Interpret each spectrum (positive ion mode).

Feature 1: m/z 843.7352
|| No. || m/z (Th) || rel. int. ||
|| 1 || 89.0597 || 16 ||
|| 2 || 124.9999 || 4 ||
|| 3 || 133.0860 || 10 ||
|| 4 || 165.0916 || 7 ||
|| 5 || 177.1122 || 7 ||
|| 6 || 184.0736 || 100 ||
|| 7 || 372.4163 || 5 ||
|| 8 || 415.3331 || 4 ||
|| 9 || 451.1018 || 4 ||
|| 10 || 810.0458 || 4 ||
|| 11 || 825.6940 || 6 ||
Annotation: Lipid SM 44:1;O2 (C49H99N2O6P, [M+H]+); chains and positions are not fixed. A better scan would help confirm this. The spectrum may be mixed. Observed at 10.2 min. Collision energy 35.
Peak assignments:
- 124.9999 C2H6O4P+
- 165.0916 C10H13O2+
- 184.0736 C5H15NO4P+

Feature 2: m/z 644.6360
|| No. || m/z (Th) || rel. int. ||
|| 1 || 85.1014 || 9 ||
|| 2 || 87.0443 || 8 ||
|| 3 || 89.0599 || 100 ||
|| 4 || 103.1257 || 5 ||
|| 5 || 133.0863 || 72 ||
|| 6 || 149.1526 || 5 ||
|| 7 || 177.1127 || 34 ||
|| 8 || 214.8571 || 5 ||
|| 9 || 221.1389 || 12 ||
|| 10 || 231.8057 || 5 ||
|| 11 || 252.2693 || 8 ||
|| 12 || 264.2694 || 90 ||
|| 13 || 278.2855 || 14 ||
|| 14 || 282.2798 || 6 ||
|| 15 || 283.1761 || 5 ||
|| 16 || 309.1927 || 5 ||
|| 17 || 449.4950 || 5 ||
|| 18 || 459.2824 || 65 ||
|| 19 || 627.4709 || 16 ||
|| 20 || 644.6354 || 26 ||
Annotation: Best ion formula, uncertain: C43H82NO2+. The call may need more than this one scan. The spectrum may be mixed. Observed at 10.2 min. Collision energy 35.
Peak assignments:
- 85.1014 C6H13+
- 87.0443 C4H7O2+
- 252.2693 C17H34N+
- 264.2694 C18H34N+
- 278.2855 C19H36N+
- 282.2798 C18H36NO+
- 644.6354 precursor

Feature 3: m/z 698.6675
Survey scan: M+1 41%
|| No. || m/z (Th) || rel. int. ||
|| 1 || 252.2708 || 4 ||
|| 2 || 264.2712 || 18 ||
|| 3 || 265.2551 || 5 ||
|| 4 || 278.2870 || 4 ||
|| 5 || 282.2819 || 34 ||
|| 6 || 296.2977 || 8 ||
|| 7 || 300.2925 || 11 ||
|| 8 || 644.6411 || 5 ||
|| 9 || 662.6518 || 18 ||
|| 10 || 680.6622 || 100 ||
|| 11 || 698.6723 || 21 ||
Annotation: Best ion formula, uncertain: C43H88NO5+. A better scan would help confirm this. Observed at 10.2 min. Collision energy 35.

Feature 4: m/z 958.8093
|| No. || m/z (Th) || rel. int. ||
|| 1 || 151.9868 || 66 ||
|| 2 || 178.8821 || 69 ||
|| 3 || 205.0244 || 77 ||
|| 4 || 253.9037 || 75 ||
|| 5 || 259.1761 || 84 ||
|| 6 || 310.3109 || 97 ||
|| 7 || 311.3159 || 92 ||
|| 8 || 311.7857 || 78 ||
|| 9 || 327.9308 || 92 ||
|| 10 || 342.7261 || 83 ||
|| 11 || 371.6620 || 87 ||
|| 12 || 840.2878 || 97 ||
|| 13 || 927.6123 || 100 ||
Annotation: Best ion formula, uncertain: C59H108NO8+. A better scan would help confirm this. Some main peaks are unassigned, so the spectrum may be mixed. Observed at 10.2 min. Collision energy 35.

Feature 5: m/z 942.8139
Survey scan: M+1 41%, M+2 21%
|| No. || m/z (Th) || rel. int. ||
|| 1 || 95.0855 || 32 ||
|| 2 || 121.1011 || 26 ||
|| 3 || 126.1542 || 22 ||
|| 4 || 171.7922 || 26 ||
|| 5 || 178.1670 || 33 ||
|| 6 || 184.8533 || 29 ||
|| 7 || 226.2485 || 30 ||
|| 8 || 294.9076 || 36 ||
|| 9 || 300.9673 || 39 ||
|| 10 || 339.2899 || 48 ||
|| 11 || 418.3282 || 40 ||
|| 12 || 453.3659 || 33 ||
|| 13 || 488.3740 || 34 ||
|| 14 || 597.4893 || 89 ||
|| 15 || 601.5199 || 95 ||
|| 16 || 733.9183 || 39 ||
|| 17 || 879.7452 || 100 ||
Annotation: Best ion formula, uncertain: C59H108NO7+. Observed at 10.2 min. Collision energy 35.
Peak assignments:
- 95.0855 C7H11+
- 121.1011 C9H13+
- 339.2899 C21H39O3+
- 488.3740 C30H50NO4+
- 597.4893 C39H65O4+
- 601.5199 C39H69O4+
- 879.7452 C57H99O6+

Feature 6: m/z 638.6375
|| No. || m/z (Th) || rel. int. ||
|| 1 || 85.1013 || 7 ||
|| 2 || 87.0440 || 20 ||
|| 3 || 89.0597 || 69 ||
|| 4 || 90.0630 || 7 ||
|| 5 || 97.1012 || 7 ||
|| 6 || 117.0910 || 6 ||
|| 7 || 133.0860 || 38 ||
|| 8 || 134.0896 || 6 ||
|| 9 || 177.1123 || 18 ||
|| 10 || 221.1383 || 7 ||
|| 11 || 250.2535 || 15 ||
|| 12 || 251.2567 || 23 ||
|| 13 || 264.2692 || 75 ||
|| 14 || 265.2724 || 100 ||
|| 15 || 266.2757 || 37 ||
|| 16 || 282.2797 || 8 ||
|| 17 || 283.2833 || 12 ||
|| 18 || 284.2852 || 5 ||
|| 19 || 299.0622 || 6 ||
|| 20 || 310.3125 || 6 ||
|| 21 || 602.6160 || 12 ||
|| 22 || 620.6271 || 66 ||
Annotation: Composition C41H82NO3+; not identified further. What was isolated is the M+2 isotope of that ion. The spectrum may be mixed. Observed at 10.2 min. Collision energy 35.

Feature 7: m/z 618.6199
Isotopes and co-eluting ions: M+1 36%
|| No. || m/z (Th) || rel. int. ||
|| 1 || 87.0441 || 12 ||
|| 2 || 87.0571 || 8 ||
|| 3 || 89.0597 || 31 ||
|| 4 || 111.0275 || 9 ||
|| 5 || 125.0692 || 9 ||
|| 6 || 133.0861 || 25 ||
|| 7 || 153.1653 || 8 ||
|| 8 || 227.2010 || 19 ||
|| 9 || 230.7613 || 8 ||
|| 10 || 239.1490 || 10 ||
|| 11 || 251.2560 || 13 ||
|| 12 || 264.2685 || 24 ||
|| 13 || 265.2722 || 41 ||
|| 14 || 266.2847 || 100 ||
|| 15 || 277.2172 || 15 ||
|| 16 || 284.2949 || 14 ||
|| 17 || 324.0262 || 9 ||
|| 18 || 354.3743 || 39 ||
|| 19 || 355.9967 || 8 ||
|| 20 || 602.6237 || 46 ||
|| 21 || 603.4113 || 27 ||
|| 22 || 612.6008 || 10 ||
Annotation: Best ion formula, uncertain: C41H80NO2+. Observed at 10.2 min. Collision energy 35.
Peak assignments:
- 87.0441 C4H7O2+
- 227.2010 C14H27O2+
- 264.2685 C18H34N+
- 266.2847 C18H36N+
- 277.2172 C18H29O2+
- 284.2949 C18H38NO+
- 354.3743 C23H48NO+

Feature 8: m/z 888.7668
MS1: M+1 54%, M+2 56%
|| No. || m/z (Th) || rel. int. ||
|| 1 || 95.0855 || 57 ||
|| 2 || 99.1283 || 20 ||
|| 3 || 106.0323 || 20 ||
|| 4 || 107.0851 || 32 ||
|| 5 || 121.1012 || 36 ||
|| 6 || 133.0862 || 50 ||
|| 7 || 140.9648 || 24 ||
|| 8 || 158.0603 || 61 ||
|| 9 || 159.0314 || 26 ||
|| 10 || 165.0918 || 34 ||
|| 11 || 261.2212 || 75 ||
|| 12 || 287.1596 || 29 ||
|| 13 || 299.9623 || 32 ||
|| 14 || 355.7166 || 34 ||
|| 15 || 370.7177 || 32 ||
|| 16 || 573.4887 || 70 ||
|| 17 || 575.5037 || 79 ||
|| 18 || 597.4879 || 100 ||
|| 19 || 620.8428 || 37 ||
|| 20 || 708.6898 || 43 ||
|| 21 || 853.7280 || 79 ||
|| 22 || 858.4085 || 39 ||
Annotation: Best ion formula, uncertain: C55H102NO7+. A better scan would help confirm this. Observed at 10.3 min. Collision energy 35.
Peak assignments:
- 95.0855 C7H11+
- 107.0851 C8H11+
- 121.1012 C9H13+
- 158.0603 C10H8NO+
- 159.0314 C9H5NO2+•
- 165.0918 C10H13O2+
- 261.2212 C18H29O+
- 573.4887 C37H65O4+
- 575.5037 C37H67O4+
- 708.6898 C45H90NO4+
- 853.7280 C55H97O6+

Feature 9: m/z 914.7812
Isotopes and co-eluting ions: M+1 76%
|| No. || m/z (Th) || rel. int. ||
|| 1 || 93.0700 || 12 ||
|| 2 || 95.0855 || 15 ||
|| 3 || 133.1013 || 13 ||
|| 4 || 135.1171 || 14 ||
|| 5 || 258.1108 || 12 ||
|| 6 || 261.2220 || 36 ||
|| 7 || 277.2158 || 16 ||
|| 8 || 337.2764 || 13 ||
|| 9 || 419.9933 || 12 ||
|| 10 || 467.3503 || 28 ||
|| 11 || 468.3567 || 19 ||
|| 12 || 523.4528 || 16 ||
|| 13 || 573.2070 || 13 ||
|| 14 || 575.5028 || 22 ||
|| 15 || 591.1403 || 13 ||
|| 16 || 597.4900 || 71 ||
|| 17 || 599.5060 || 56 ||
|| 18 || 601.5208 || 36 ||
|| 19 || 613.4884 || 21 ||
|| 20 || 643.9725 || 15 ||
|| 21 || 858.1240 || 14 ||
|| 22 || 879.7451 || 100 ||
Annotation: Best ion formula, uncertain: C57H104NO7+. Observed at 10.3 min. Collision energy 35.
Peak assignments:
- 93.0700 C7H9+
- 95.0855 C7H11+
- 135.1171 C10H15+
- 258.1108 C12H18O6+•
- 261.2220 C18H29O+
- 277.2158 C18H29O2+
- 337.2764 C24H35N+•
- 523.4528 C36H59O2+
- 575.5028 C37H67O4+
- 597.4900 C39H65O4+
- 599.5060 C39H67O4+
- 601.5208 C39H69O4+
- 879.7451 C57H99O6+

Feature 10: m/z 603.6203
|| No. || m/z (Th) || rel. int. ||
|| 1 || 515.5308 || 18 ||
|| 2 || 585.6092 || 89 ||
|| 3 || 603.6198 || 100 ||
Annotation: Best ion formula, uncertain: C40H79N2O+. Observed at 10.3 min. Collision energy 35.
Peak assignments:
- 515.5308 C35H67N2+
- 585.6092 C40H77N2+
- 603.6198 precursor

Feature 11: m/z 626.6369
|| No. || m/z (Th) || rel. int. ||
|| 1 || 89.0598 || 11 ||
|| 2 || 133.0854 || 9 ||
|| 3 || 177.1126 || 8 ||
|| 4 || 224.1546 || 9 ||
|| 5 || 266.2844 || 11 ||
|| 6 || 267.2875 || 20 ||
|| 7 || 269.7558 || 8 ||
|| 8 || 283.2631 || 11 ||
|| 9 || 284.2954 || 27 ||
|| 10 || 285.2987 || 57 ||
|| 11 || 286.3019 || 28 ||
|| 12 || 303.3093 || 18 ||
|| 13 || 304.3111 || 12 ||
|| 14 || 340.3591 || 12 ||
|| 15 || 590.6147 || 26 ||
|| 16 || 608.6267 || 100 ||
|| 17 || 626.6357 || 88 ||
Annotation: Best ion formula, uncertain: C40H82NO3+. What was isolated is the M+2 isotope of that ion. Observed at 10.3 min. Collision energy 35.

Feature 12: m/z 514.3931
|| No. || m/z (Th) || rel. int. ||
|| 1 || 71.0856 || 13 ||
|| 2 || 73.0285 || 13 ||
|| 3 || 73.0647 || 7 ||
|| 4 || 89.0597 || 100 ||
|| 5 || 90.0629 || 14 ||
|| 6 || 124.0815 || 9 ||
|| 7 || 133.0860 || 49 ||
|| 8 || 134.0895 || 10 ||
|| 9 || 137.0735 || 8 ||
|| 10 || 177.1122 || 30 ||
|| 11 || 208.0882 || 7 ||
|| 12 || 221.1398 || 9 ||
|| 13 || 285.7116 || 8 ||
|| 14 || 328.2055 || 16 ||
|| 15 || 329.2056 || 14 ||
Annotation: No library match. No formula scored well. By mass alone: 89.0597 C4H9O2+, 73.0647 C4H9O+, 73.0285 C3H5O2+, 71.0856 C5H11+. Often a marker: 89.0597 (polyethylene glycol unit); isomers are possible. The spectrum may be mixed. Observed at 10.3 min. Collision energy 35.

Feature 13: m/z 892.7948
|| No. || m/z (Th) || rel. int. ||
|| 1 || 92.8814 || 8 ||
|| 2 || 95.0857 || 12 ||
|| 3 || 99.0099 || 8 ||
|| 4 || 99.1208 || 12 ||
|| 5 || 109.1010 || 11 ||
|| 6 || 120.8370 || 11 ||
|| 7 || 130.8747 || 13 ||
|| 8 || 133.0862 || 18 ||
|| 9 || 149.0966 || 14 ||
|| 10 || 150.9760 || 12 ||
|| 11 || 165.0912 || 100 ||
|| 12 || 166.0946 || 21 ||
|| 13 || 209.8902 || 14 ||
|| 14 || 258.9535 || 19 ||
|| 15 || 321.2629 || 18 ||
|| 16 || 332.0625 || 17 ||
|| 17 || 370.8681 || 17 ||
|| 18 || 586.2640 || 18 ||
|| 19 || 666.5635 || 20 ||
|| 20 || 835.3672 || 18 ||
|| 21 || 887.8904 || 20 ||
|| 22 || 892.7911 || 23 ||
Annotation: Best ion formula, uncertain: C55H106NO7+. A better scan would help confirm this. The spectrum may be mixed. Observed at 10.3 min. Collision energy 35.

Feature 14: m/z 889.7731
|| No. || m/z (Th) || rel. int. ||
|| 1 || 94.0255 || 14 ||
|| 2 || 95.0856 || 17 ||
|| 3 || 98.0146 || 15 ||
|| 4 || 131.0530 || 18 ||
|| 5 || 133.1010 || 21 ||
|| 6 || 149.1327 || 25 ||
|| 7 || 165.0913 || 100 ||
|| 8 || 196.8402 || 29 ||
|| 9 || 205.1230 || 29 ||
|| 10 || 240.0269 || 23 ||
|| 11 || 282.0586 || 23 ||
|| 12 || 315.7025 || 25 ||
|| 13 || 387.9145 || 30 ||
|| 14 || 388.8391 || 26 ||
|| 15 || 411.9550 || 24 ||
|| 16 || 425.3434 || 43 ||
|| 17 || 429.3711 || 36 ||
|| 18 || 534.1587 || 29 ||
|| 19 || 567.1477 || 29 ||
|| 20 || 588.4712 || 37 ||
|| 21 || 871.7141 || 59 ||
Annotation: Best ion formula, uncertain: C55H102NO7+. What was isolated is the M+1 isotope of that ion. The spectrum may be mixed. Observed at 10.3 min. Collision energy 35.

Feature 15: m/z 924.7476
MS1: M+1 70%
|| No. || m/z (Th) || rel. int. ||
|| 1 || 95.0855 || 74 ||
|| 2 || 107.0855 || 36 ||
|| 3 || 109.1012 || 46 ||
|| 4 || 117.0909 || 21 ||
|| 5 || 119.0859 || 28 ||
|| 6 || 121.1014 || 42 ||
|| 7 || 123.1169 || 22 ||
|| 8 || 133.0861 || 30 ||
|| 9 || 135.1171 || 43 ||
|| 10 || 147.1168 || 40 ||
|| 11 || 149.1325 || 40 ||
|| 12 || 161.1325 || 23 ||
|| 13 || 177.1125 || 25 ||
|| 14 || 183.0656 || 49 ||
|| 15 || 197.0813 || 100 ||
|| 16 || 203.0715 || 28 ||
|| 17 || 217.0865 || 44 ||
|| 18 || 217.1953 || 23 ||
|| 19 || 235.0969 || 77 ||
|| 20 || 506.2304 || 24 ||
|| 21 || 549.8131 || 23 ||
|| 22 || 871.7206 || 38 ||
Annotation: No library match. No formula scored well. By mass alone: 161.1325 C12H17+, 149.1325 C11H17+, 147.1168 C11H15+, 135.1171 C10H15+, 123.1169 C9H15+, 121.1014 C9H13+, 119.0859 C9H11+, 117.0909 C6H13O2+, 109.1012 C8H13+, 107.0855 C8H11+, 95.0855 C7H11+. Observed at 10.3 min. Collision energy 35.

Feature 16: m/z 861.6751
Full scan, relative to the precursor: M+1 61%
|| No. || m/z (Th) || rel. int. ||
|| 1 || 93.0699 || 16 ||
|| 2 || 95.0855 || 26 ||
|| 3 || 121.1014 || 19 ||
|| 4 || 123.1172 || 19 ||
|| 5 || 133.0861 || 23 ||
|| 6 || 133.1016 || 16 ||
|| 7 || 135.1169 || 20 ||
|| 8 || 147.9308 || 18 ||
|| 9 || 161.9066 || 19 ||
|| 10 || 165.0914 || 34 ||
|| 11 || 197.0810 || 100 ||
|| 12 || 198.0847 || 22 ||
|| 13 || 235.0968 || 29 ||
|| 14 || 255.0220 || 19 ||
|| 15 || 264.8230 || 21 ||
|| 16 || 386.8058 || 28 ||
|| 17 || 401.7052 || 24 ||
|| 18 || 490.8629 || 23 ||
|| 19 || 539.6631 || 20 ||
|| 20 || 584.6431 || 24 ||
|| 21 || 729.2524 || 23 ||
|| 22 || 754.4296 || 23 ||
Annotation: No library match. No formula scored well. By mass alone: 165.0914 C10H13O2+, 135.1169 C10H15+, 123.1172 C9H15+, 121.1014 C9H13+, 95.0855 C7H11+, 93.0699 C7H9+. Observed at 10.3 min. Collision energy 35.

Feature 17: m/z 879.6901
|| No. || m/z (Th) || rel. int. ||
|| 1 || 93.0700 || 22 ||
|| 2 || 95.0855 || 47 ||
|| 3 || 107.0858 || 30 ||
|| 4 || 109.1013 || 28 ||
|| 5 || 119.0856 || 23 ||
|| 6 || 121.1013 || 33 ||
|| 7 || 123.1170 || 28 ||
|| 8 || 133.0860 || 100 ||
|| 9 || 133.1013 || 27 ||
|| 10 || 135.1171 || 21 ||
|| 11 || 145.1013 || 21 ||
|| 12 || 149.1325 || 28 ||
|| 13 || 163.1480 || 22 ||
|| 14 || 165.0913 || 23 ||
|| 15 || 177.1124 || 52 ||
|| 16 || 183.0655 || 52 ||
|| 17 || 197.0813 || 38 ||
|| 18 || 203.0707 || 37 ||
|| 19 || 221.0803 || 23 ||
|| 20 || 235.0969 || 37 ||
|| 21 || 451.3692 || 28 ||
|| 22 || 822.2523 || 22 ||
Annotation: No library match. No formula scored well. By mass alone: 165.0913 C10H13O2+, 163.1480 C12H19+, 149.1325 C11H17+, 145.1013 C11H13+, 135.1171 C10H15+, 123.1170 C9H15+, 121.1013 C9H13+, 119.0856 C9H11+, 109.1013 C8H13+, 107.0858 C8H11+, 95.0855 C7H11+, 93.0700 C7H9+. The spectrum may be mixed. Observed at 10.3 min. Collision energy 35.

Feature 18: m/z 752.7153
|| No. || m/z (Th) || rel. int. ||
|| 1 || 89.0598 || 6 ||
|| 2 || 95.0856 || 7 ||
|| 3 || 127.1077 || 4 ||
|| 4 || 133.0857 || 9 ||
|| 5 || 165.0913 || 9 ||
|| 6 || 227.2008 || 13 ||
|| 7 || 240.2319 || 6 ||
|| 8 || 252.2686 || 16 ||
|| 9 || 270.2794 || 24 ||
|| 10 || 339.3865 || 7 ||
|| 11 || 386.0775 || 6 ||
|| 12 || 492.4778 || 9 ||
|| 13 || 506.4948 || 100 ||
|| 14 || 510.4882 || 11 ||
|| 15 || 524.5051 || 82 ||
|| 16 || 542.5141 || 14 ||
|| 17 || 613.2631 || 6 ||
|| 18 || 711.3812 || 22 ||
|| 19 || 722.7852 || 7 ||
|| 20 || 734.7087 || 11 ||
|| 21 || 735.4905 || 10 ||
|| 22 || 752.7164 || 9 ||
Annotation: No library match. No formula scored well. By mass alone: 165.0913 C10H13O2+, 95.0856 C7H11+, 89.0598 C4H9O2+. Observed at 10.3 min. Collision energy 35.

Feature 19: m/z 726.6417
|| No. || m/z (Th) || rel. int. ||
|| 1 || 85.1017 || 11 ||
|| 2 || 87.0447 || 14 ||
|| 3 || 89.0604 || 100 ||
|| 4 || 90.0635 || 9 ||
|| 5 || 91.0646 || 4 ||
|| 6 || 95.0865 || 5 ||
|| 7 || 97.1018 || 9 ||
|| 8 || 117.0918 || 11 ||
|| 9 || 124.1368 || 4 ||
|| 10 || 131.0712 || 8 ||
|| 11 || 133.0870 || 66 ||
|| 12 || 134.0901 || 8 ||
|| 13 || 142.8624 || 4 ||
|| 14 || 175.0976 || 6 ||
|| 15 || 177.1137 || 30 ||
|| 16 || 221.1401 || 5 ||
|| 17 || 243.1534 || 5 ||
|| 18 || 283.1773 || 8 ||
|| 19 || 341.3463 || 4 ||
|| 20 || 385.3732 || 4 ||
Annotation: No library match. No formula scored well. By mass alone: 97.1018 C7H13+, 89.0604 C4H9O2+, 87.0447 C4H7O2+, 85.1017 C6H13+. Often a marker: 89.0604 (polyethylene glycol unit); isomers are possible. Observed at 10.3 min. Collision energy 35.

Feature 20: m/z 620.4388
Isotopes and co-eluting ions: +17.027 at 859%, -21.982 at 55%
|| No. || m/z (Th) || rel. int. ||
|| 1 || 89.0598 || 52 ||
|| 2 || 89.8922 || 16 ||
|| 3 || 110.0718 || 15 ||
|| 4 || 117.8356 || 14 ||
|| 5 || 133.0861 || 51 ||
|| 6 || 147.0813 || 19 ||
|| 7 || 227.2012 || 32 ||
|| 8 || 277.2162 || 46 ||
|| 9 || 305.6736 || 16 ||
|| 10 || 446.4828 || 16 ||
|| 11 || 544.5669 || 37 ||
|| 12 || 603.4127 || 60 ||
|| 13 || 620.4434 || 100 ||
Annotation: Best ion formula, uncertain: C32H62NO10+. Observed at 10.4 min. Collision energy 35.
Peak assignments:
- 89.0598 C4H9O2+
- 147.0813 C10H11O+
- 227.2012 C14H27O2+
- 277.2162 C18H29O2+
- 603.4127 C32H59O10+
- 620.4434 precursor
Possible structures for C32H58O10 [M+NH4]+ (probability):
- CCCCCCCCc1ccc(OCCOCCOCCOCCOCCOCCOCCOCCOCCO)cc1, p=29%
- none of these, p=71%

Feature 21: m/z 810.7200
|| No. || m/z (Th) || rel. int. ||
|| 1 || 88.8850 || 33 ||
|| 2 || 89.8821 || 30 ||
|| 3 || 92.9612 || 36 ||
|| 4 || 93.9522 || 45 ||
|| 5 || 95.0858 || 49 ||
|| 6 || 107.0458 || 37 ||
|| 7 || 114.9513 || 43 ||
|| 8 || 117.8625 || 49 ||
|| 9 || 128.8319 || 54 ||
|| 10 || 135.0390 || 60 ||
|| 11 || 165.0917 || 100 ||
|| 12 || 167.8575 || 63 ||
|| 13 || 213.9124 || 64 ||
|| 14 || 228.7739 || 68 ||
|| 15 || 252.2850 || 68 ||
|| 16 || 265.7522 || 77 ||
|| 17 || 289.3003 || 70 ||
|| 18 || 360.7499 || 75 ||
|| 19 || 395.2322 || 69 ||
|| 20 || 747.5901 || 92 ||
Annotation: Composition C49H96NO7+; not identified further. A better scan would help confirm this. Some main peaks are unassigned, so the spectrum may be mixed. Observed at 10.4 min. Collision energy 35.

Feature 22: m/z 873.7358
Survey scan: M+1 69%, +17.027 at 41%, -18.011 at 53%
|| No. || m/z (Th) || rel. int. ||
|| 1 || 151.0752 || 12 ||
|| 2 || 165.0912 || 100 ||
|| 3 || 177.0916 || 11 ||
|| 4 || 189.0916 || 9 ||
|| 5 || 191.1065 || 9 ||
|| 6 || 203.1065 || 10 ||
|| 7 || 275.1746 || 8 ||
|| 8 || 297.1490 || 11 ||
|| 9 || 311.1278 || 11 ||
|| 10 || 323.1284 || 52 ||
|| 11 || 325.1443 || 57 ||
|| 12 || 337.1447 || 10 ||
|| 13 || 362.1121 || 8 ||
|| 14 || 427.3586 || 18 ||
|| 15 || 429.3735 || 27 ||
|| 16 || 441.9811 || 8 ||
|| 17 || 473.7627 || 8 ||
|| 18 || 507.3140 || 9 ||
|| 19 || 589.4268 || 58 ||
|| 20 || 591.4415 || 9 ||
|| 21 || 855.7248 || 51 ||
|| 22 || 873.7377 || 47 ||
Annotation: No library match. No formula scored well. Precursor loses H2O to 855.7248. Observed at 10.4 min. Collision energy 35.

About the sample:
Organism: Homo sapiens
Acquired on: Obitrap ID-X Tribrid
Study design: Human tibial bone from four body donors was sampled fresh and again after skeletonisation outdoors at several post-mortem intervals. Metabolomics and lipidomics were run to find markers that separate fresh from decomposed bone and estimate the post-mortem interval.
Run details: clinical group: deceased body donor; material: tibial bone; method: reversed-phase C18, positive ESI, lipidomics; decomposition stage: Skeletonised; time: 219 days post-mortem
Data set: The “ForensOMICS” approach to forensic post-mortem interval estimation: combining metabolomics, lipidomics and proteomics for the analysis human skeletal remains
